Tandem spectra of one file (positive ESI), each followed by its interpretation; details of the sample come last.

{"spectrum_id": "S1", "pepmass": 315.2635, "mzs": [212.2014, 155.1432, 213.2046, 95.0880, 137.1345, 156.1451], "intensities": [999, 145, 104, 49, 46, 37], "ion": ["C13H26NO+", "C10H19O+", "", "", "", ""]}
Result: Tentatively 2-[3-(decanoylamino)propyl-dimethylazaniumyl]acetate, CCCCCCCCCC(=O)NCCC[N+](C)(C)CC(=O)[O-] (C17H34N2O3, [M+H]+). (p = 0.53). It comes off at 5.1 min.
Ranked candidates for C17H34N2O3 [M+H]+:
- 2-[3-(decanoylamino)propyl-dimethylazaniumyl]acetate, CCCCCCCCCC(=O)NCCC[N+](C)(C)CC(=O)[O-], p=53%
- something else, p=47%

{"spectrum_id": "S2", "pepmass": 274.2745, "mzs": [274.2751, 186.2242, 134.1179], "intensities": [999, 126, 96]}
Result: Tentative composition C16H36NO2+. This scan alone may not settle the call. It comes off at 5.2 min.

{"spectrum_id": "S3", "pepmass": 403.2812, "mzs": [270.2430, 271.2464, 284.2221, 226.2167, 272.2478, 285.2240], "intensities": [999, 262, 194, 72, 50, 49], "ion": ["C16H32NO2+", "", "C16H30NO3+", "C14H28NO+", "", ""]}
Result: Tentative composition C20H39N2O6+. (p = 0.52). It comes off at 5.7 min.
Ranked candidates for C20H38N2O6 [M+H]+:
- CCCCCCCCCCCC(=O)N(CCO)CCN(CC(=O)O)CC(=O)O, p=43%
- something else, p=57%

{"spectrum_id": "S4", "pepmass": 285.2903, "mzs": [240.2324, 241.2356, 183.1764, 285.2898], "intensities": [999, 202, 126, 87], "ion": ["C15H30NO+ (C2H7N lost)", "", "", "precursor"]}
Result: Likely N-[3-(Dimethylamino)propyl]dodecanamide, CCCCCCCCCCCC(=O)NCCCN(C)C or a close isomer (C17H36N2O, [M+H]+). Class: Fatty Acyls. (p = 0.90). It comes off at 5.9 min.
Ranked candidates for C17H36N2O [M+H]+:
- N-[3-(Dimethylamino)propyl]dodecanamide, CCCCCCCCCCCC(=O)NCCCN(C)C, p=90%
- something else, p=10%

{"spectrum_id": "S5", "pepmass": 272.2594, "mzs": [272.2585, 104.0708, 105.0738], "intensities": [999, 190, 26], "ion": ["precursor", "C4H10NO2+", ""]}
Result: Composition C16H34NO2+; not identified further. (p = 1.00). It comes off at 6.2 min.
Ranked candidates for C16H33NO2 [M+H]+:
- 2-(Dodecyldimethylammonio)acetate, CCCCCCCCCCCC[N+](C)(C)CC(=O)[O-], p=30%
- something else, p=70%

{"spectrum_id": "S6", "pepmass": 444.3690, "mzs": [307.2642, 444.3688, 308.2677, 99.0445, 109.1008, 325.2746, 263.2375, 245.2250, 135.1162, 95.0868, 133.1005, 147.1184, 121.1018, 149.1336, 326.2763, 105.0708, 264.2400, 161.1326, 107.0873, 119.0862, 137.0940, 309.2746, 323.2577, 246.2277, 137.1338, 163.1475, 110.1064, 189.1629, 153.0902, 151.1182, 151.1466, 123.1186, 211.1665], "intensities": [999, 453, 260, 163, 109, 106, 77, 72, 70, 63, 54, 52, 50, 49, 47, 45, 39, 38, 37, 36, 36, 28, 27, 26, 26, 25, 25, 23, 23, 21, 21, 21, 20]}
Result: Fragments with one fitting formula: 121.1018 C9H13+, 95.0868 C7H11+. It comes off at 6.4 min.

{"spectrum_id": "S7", "pepmass": 300.2906, "mzs": [300.2908, 104.0702, 155.0869], "intensities": [999, 142, 42], "ion": ["precursor", "C4H10NO2+", ""]}
Result: Composition C18H38NO2+; not identified further. (p = 1.00). It comes off at 7.0 min.

{"spectrum_id": "S8", "pepmass": 343.3320, "mzs": [282.2794, 255.2324, 283.2826, 256.2346, 326.3046, 343.3273, 327.3101, 284.2822], "intensities": [999, 638, 185, 154, 130, 30, 29, 23], "ion": ["C18H36NO+ (C2H7NO lost)", "C16H31O2+ (C4H12N2 lost)", "", "", "C20H40NO2+ (NH3 lost)", "", "", ""]}
Result: Ion C20H43N2O2+, likely [M+H]+ of C20H42N2O2; structure open. (p = 0.97). It comes off at 7.1 min.
Ranked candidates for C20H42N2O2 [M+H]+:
- N-[2-(2-hydroxyethylamino)ethyl]hexadecanamide, CCCCCCCCCCCCCCCC(=O)NCCNCCO, p=30%
- CCCCCCCCCCCCCCCC(=O)N(CCN)CCO (in silico), p=9%
- something else, p=61%

{"spectrum_id": "S9", "pepmass": 371.3629, "mzs": [310.3109, 283.2635, 311.3126, 284.2665, 354.3364, 371.3632, 312.3157, 355.3401], "intensities": [999, 822, 232, 170, 139, 57, 42, 37], "ion": ["C20H40NO+ (C2H7NO lost)", "C18H35O2+ (C4H12N2 lost)", "", "", "C22H44NO2+ (NH3 lost)", "precursor", "", ""]}
Result: Ion C22H47N2O2+, likely [M+H]+ of C22H46N2O2; structure open. (p = 0.98). It comes off at 7.8 min.
Ranked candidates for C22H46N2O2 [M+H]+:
- N-[2-(2-hydroxyethylamino)ethyl]octadecanamide, CCCCCCCCCCCCCCCCCC(=O)NCCNCCO, p=30%
- N-(2-aminoethyl)-N-(2-hydroxyethyl)octadecanamide, CCCCCCCCCCCCCCCCCC(=O)N(CCN)CCO, p=3%
- something else, p=67%

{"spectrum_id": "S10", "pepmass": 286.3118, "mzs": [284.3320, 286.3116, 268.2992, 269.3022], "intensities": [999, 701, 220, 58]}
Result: Composition C18H40NO+; not identified further. This scan alone may not settle the call. It comes off at 7.8 min.

{"spectrum_id": "S11", "pepmass": 428.3746, "mzs": [309.2799, 310.2832, 428.3733, 311.2854], "intensities": [999, 192, 120, 23], "ion": ["C20H37O2+", "", "precursor", ""]}
Result: Tentatively CCCCCCCCC=CCCCCCCCC(=O)OCC[N+](C)(CCO)CCO or a related isomer (C25H50NO4, [M]+). (p = 0.59). It comes off at 7.8 min.
Ranked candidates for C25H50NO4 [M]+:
- CCCCCCCCC=CCCCCCCCC(=O)OCC[N+](C)(CCO)CCO, p=59%
- something else, p=41%

{"spectrum_id": "S12", "pepmass": 332.3319, "mzs": [332.3315, 240.2690, 241.2723, 91.0549, 92.0577], "intensities": [999, 981, 193, 143, 55], "ion": ["precursor", "C16H34N+ (C7H8 lost)", "", "C7H7+", ""]}
Result: Tentatively Benzyl-dimethyl-tetradecylammonium, CCCCCCCCCCCCCC[N+](C)(C)Cc1ccccc1 or a related isomer (C23H42N, [M]+). (p = 0.65). It comes off at 7.9 min.
Ranked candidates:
- Benzyl-dimethyl-tetradecylammonium, CCCCCCCCCCCCCC[N+](C)(C)Cc1ccccc1 as [M]+, p=36%
- N-benzylhexadecan-1-amine, CCCCCCCCCCCCCCCCNCc1ccccc1 as [M+H]+, p=3%
- something else, p=61%

{"spectrum_id": "S13", "pepmass": 398.3626, "mzs": [309.2789, 310.2832, 398.3613, 311.2862], "intensities": [999, 262, 101, 54], "ion": ["C20H37O2+ (C4H11NO lost)", "", "precursor", ""]}
Result: Tentatively CCCCCCCCC=CCCCCCCCC(=O)OCC[N+](C)(C)CCO or a related isomer (C24H48NO3, [M]+). (p = 0.58). It comes off at 8.0 min.
Ranked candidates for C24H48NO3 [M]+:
- CCCCCCCCC=CCCCCCCCC(=O)OCC[N+](C)(C)CCO, p=58%
- something else, p=42%

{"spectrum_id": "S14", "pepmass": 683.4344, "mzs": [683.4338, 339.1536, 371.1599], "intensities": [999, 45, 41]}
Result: Tentative composition C37H63O11+. This scan alone may not settle the call. It comes off at 8.1 min.

{"spectrum_id": "S15", "pepmass": 683.4341, "mzs": [683.4332, 371.1637, 339.1596], "intensities": [999, 25, 18], "ion": ["precursor", "C25H23O3+", "C21H23O4+"]}
Result: Tentatively Dereplicator Identification - 26-deoxylaidlomycin, CCC(=O)OC(C(C)C(=O)O)C(C)C1OC2(CCC(C)(C3CCC(C)(C4OC(C5OC(C)(O)C(C)CC5C)CC4C)O3)O2)CC(O)C1C (C37H62O11, [M+H]+). This scan alone may not settle the call. (p = 0.60). It comes off at 8.1 min.
Ranked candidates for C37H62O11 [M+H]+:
- Dereplicator Identification - 26-deoxylaidlomycin, CCC(=O)OC(C(C)C(=O)O)C(C)C1OC2(CCC(C)(C3CCC(C)(C4OC(C5OC(C)(O)C(C)CC5C)CC4C)O3)O2)CC(O)C1C, p=60%
- CCC(=O)OC(C(C)C(=O)O)C(C)C1OC2(CCC1C)CCC(C)(C1CCC(C)(C3OC(C4OC(O)(CO)C(C)CC4C)CC3C)O1)O2 (in silico), p=3%
- something else, p=37%

{"spectrum_id": "S16", "pepmass": 683.4335, "mzs": [683.4342, 371.1631, 339.1614, 597.3284], "intensities": [999, 21, 12, 12], "ion": ["precursor", "C25H23O3+", "", "C31H49O11+ (C6H14 lost)"]}
Result: Tentatively Dereplicator Identification - 26-deoxylaidlomycin, CCC(=O)OC(C(C)C(=O)O)C(C)C1OC2(CCC(C)(C3CCC(C)(C4OC(C5OC(C)(O)C(C)CC5C)CC4C)O3)O2)CC(O)C1C (C37H62O11, [M+H]+). This scan alone may not settle the call. (p = 0.60). It comes off at 8.2 min.
Ranked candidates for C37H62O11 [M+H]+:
- Dereplicator Identification - 26-deoxylaidlomycin, CCC(=O)OC(C(C)C(=O)O)C(C)C1OC2(CCC(C)(C3CCC(C)(C4OC(C5OC(C)(O)C(C)CC5C)CC4C)O3)O2)CC(O)C1C, p=60%
- CCC(=O)OC(C(C)C(=O)O)C(C)C1OC2(CCC1C)CCC(C)(C1CCC(C)(C3OC(C4OC(O)(CO)C(C)CC4C)CC3C)O1)O2 (in silico), p=3%
- something else, p=37%

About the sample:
Source given for the study: Homo sapiens
MS platform: maXis
Preparation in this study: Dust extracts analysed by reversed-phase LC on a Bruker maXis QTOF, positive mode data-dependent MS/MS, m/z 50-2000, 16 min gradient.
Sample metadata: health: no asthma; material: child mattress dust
Project: Mattress Dust
Keywords: asthma
